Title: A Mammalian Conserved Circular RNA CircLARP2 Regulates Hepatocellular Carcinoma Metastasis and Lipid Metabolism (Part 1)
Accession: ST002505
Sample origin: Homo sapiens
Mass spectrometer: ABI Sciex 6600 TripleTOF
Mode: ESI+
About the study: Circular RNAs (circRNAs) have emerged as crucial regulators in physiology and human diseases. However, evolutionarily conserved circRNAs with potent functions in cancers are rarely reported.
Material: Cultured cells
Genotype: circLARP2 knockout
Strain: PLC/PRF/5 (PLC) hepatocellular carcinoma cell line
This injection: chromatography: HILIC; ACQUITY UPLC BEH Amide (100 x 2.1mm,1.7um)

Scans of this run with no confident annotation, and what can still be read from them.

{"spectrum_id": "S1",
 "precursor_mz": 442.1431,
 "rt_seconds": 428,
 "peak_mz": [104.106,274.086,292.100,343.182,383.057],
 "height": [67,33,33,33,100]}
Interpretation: Composition C19H20N7O6+; not identified further. A better scan would help confirm this. The spectrum may be mixed.

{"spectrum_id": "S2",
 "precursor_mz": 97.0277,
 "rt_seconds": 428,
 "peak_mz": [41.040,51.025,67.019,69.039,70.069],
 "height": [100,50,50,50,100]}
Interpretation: Main product ions: 67.019 C4H3O+, 41.040 C3H5+. Best ion formula, uncertain: C5H5O2+.

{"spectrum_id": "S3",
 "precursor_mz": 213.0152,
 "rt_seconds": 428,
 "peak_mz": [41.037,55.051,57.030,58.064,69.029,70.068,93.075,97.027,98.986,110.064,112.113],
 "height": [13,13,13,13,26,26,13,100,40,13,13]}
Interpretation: Composition C5H10O7P+; not identified further. Some main peaks are unassigned, so the spectrum may be mixed.

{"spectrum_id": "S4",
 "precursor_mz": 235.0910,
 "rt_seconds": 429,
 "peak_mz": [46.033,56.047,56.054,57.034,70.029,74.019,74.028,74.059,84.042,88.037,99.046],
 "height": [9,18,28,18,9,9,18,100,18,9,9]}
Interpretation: Best ion formula, uncertain: C8H15N2O6+. A better scan would help confirm this. Estimated probability 0.77.
Ranked candidates for C8H14N2O6 [M+H]+: Ethylenediaminetriacetic acid, O=C(O)CNCCN(CC(=O)O)CC(=O)O 0.34 | Thr-Asp, CC(O)C(N)C(=O)NC(CC(=O)O)C(=O)O 0.03 | none of these 0.63

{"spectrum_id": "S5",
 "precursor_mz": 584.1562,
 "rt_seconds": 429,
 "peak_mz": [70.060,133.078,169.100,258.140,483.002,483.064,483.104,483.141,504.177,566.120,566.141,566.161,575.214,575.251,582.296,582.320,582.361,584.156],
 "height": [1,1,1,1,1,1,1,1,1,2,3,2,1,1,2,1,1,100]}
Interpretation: Best ion formula, uncertain: C20H35KNO16+. Another ion of the same compound would help confirm this.

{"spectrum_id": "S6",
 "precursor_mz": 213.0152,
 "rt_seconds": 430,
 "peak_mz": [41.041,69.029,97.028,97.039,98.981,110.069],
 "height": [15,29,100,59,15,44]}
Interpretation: Composition C5H10O7P+; not identified further. Some main peaks are unassigned, so the spectrum may be mixed.

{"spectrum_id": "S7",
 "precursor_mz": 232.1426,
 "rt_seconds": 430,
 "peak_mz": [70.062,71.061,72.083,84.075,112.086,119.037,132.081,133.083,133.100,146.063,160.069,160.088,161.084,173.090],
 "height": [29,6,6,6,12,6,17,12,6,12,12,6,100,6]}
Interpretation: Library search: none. Formula candidates: C13H18N3O+ 0.14. By mass alone: 71.061 C3H7N2+. The spectrum may be mixed.

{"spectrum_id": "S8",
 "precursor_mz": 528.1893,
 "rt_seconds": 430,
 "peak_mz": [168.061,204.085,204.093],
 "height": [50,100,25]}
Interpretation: Best ion formula, uncertain: C20H34NO15+. A better scan would help confirm this. Estimated probability 0.79. The spectrum may be mixed.

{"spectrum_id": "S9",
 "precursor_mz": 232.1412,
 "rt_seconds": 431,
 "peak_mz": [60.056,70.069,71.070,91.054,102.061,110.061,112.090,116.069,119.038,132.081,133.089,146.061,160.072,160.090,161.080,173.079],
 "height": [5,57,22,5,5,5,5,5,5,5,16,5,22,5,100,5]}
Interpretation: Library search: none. No formula scored well. By mass alone: 110.061 C6H8NO+. The spectrum may be mixed.

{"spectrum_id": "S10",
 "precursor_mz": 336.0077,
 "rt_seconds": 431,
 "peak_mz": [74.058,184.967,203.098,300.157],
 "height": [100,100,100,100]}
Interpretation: Composition C8H15KN3O5S2+; not identified further. Another ion of the same compound would help confirm this.

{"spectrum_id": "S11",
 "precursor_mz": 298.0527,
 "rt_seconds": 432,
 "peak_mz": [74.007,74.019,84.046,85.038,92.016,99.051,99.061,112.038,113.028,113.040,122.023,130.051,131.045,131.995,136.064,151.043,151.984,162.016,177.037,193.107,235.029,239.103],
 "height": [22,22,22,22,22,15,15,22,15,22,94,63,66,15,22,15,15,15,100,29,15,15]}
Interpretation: [M+H]+ of C8H15N3O5S2; probably Cystinylglycine, NC(CSSCC(N)C(=O)NCC(=O)O)C(=O)O or a near isomer. Class: Carboxylic acids and derivatives. Estimated probability 0.77.
Ranked candidates for C8H15N3O5S2 [M+H]+: Cystinylglycine, NC(CSSCC(N)C(=O)NCC(=O)O)C(=O)O 0.77 | NCC(=O)NC(CSSCC(N)C(=O)O)C(=O)O 0.04 | none of these 0.19

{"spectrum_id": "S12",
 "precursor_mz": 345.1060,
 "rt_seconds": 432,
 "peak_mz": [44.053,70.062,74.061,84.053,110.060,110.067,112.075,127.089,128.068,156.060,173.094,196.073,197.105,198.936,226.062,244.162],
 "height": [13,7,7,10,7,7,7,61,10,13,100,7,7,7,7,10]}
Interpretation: Composition C10H22N2O9P+; not identified further. A better scan would help confirm this.

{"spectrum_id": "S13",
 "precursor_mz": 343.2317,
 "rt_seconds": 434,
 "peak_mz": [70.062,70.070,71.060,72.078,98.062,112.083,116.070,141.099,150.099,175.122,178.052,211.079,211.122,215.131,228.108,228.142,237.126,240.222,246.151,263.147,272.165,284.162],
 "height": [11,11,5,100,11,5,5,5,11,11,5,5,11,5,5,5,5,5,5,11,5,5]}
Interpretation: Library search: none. No formula scored well. By mass alone: 116.070 C5H10NO2+, 71.060 C3H7N2+.

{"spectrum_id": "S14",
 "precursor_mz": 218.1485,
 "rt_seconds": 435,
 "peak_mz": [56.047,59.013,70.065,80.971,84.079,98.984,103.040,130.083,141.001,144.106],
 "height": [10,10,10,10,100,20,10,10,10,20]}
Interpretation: Best ion formula, uncertain: C9H20N3O3+. A better scan would help confirm this.

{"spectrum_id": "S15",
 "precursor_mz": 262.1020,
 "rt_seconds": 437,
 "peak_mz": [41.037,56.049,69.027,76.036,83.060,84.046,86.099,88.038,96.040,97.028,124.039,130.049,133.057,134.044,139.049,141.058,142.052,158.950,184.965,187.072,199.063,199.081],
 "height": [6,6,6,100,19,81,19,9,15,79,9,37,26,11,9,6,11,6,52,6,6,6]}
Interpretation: Ion C9H16N3O6+, likely [M+H]+ of C9H15N3O6; structure open. Class: Carboxylic acids and derivatives. A better scan would help confirm this. Estimated probability 0.90.
Ranked candidates for C9H15N3O6 [M+H]+: NC(CCC(=O)NCC(=O)NCC(=O)O)C(=O)O 0.17 | none of these 0.83

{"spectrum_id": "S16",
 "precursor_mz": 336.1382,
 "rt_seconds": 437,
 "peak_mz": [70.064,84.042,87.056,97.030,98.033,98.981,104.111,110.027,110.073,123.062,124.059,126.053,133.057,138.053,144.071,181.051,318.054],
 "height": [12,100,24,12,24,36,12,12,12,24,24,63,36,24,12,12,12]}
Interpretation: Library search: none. No formula scored well. By mass alone: 97.030 C5H5O2+, 87.056 C3H7N2O+, 70.064 C4H8N+.

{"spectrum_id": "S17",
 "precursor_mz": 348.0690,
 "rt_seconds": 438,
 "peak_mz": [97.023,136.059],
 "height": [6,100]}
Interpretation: Best ion formula, uncertain: C10H15N5O7P+. Estimated probability 0.53.
Ranked candidates for C10H14N5O7P [M+H]+: 3'-AMP, Nc1ncnc2c1ncn2C1OC(CO)C(OP(=O)(O)O)C1O 0.30 | none of these 0.70

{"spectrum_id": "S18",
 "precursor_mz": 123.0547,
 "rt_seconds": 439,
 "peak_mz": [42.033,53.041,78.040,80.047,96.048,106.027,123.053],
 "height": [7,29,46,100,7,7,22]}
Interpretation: Composition C6H7N2O+; not identified further. A better scan would help confirm this. Some main peaks are unassigned, so the spectrum may be mixed.

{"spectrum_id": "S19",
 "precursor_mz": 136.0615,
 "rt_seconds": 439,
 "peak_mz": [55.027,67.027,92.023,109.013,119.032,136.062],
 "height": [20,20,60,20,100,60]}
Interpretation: Composition C5H6N5+; not identified further. A better scan would help confirm this.

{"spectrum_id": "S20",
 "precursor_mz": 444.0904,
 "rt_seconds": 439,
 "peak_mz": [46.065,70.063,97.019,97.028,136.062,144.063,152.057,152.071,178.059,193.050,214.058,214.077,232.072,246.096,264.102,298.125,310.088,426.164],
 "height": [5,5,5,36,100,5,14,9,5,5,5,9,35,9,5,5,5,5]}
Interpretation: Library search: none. No formula scored well.

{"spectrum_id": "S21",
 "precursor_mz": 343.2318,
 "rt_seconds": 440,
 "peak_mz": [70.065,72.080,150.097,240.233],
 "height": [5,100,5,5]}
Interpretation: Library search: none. No formula scored well. By mass alone: 72.080 C4H10N+, 70.065 C4H8N+.

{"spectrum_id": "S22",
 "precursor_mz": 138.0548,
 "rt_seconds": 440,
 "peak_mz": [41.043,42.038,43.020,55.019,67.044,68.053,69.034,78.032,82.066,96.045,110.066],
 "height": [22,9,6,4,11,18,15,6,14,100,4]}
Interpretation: Composition C7H8NO2+; not identified further. A better scan would help confirm this. Estimated probability 0.93.
